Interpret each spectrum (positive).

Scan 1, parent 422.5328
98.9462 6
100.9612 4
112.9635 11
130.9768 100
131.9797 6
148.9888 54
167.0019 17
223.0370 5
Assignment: Likely inorganic or metal-containing ion. RT 8 s.

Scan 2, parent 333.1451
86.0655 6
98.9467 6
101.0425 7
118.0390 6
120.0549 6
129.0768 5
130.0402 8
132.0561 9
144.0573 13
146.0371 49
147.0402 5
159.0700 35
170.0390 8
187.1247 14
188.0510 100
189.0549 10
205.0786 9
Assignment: Small ions: 132.0561 C7H6N3+, 130.0402 C7H4N3+. Formula: undetermined. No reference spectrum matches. RT 93 s.

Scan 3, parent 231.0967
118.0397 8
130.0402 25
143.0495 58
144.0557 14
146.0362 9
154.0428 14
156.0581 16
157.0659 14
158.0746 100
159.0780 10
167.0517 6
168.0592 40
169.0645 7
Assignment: Small ions: 118.0397 C6H4N3+. Formula: undetermined. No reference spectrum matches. RT 84 s.

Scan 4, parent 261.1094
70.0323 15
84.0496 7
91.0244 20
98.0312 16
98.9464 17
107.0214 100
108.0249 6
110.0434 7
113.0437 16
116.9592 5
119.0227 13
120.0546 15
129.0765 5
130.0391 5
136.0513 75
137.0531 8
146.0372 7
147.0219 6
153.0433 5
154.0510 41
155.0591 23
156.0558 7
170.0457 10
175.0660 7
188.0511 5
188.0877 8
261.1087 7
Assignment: Neutral losses: C3H9NO2 to 170.0457. Small ions: 156.0558 C9H6N3+. Formula: undetermined. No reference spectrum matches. RT 74 s.

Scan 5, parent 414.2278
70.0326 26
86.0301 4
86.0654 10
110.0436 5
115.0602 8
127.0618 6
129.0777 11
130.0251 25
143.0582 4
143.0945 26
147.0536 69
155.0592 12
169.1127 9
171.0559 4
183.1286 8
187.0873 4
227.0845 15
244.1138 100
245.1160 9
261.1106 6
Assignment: Reads as magnesium adduct ion (MgC18H36N3O4S+). RT 74 s.

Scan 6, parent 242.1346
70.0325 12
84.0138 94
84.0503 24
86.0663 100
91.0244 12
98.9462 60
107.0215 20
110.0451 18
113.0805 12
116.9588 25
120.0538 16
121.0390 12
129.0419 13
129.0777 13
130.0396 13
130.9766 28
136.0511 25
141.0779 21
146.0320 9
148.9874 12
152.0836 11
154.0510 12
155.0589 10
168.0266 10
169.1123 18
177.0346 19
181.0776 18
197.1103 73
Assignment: Formula: undetermined. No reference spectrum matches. RT 75 s.

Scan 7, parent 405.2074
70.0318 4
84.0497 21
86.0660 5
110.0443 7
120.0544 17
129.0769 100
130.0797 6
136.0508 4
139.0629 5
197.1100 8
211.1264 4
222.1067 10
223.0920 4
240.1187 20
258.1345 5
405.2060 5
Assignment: Reads as magnesium adduct ion (MgC14H34N2O8Na+). RT 94 s.

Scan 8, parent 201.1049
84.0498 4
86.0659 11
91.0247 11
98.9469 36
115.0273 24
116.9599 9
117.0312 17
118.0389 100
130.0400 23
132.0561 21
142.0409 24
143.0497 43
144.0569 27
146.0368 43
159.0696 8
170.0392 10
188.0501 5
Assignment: Formula: undetermined. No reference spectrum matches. RT 41 s.

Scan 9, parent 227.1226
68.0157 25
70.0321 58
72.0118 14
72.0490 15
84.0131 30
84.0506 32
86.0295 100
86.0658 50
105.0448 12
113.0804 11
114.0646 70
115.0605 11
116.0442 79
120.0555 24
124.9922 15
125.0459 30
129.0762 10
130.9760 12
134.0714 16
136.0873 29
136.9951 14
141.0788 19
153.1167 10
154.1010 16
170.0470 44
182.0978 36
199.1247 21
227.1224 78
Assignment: The ion at 114.0646 would be the monomer if this is a proton-bound dimer. Formula: undetermined. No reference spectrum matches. RT 67 s.

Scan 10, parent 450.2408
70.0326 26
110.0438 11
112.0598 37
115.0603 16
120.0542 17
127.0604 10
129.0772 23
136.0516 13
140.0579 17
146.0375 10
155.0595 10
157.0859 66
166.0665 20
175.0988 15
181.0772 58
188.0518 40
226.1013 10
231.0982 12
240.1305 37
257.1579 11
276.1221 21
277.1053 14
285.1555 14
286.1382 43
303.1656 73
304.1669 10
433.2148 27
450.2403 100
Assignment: Small ions: 157.0859 C8H13O3+. Formula: undetermined. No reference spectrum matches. RT 35 s.

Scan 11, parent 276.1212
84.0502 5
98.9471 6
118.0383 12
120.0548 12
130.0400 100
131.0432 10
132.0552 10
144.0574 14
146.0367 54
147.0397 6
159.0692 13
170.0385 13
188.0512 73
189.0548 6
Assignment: Small ions: 132.0552 C7H6N3+, 130.0400 C7H4N3+. Formula: undetermined. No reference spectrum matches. RT 88 s.

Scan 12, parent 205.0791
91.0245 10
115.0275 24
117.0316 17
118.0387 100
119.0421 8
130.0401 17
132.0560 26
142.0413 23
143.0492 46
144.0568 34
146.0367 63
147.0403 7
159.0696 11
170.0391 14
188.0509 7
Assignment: Formula: undetermined. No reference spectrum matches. RT 36 s.

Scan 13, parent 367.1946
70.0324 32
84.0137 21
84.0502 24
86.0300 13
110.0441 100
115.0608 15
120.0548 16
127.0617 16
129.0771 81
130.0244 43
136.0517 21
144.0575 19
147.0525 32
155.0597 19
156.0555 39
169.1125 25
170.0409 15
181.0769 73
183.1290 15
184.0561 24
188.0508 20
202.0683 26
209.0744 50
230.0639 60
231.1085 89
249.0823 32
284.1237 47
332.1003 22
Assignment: Small ions: 156.0555 C9H6N3+. Formula: undetermined. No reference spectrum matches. RT 62 s.

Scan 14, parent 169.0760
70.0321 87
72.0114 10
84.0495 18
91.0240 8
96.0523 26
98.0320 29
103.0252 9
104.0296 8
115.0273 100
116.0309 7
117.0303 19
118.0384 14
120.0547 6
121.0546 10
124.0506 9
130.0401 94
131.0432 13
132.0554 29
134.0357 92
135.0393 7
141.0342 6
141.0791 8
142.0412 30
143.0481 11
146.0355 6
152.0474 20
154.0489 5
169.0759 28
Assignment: Formula: undetermined. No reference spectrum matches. RT 35 s.

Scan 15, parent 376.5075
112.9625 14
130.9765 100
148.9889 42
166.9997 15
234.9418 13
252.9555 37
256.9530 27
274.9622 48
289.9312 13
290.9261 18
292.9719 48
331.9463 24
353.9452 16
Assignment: Likely inorganic or metal-containing ion. RT 4 s.

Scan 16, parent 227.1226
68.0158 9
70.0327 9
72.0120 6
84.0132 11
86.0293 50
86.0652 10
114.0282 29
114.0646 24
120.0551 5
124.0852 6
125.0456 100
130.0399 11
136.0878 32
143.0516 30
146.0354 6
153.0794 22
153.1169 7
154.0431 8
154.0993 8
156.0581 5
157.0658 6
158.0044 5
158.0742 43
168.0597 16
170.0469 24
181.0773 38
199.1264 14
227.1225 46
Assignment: Neutral losses: CO to 199.1264. Formula: undetermined. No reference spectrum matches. RT 105 s.

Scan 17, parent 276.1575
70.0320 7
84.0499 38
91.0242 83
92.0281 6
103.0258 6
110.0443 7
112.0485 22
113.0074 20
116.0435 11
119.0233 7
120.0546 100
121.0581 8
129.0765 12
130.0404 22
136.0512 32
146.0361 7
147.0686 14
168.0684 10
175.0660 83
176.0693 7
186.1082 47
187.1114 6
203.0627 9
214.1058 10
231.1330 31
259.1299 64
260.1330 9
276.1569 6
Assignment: Neutral losses: NH3 to 259.1299. Formula: undetermined. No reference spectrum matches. RT 39 s.

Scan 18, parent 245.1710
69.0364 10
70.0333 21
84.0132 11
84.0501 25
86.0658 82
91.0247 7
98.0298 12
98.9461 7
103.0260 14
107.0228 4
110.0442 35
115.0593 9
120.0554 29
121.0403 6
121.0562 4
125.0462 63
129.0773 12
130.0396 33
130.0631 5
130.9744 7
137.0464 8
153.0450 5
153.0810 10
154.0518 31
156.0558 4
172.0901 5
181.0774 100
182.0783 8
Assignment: Formula: undetermined. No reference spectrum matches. RT 92 s.

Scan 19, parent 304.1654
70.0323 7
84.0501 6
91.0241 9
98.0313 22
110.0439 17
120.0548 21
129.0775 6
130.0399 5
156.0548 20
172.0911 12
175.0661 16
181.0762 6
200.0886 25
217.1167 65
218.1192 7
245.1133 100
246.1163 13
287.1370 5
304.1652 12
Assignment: Reads as magnesium adduct ion (MgC14H29O3Cl+). RT 54 s.

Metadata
Source given for the study: Skin microbe isolates
Instrument: impact HD
Extract: SPE HLB, 100% MeOH elution
Setting: human skin isolate
Medium: TSB
Material: culture extract of skin isolate
Data set: Human Skin Microbiome Isolates
Accession: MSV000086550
